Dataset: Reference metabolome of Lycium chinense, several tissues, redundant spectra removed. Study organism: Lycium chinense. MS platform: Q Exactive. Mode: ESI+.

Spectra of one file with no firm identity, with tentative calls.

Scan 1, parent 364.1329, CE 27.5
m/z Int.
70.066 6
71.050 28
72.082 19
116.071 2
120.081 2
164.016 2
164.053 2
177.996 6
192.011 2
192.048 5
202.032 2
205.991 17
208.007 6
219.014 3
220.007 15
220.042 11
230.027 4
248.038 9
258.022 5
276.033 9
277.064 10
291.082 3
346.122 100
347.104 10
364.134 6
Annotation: Ion formula probably C17H22N3O4S+. Estimated probability 0.83.

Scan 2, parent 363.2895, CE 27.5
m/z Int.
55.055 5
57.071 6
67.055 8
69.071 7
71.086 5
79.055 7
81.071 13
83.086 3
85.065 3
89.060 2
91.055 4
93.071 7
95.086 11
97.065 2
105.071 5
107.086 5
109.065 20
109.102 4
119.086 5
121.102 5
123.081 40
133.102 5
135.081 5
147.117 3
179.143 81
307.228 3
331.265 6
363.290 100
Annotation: Fragment formulas: 179.143 C12H19O+, 123.081 C8H11O+, 109.065 C7H9O+, 95.086 C7H11+, 81.071 C6H9+, 67.055 C5H7+. [M+H]+ of C23H38O3; a weak lead is methyl 11-(3,4-dimethyl-5-pentylfuran-2-yl)undec-10-enoate, CCCCCc1oc(C=CCCCCCCCCC(=O)OC)c(C)c1C or something close to it. Class: Fatty Acyls. Estimated probability 0.57.
Possible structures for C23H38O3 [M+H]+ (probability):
- methyl 11-(3,4-dimethyl-5-pentylfuran-2-yl)undec-10-enoate, CCCCCc1oc(C=CCCCCCCCCC(=O)OC)c(C)c1C, p=0.57
- none of these, p=0.43

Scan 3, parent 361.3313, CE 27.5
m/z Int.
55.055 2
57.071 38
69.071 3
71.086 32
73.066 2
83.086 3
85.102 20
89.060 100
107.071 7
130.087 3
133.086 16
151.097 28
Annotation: Fragment formulas: 151.097 C6H15O4+, 107.071 C4H11O3+, 85.102 C6H13+, 71.086 C5H11+, 57.071 C4H9+. [M+H]+ of C21H44O4; a weak lead is 2-[2-(2-pentadecoxyethoxy)ethoxy]ethanol, CCCCCCCCCCCCCCCOCCOCCOCCO or something close to it. Estimated probability 0.67.
Possible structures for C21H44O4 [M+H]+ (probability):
- 2-[2-(2-pentadecoxyethoxy)ethoxy]ethanol, CCCCCCCCCCCCCCCOCCOCCOCCO, p=0.67
- none of these, p=0.33
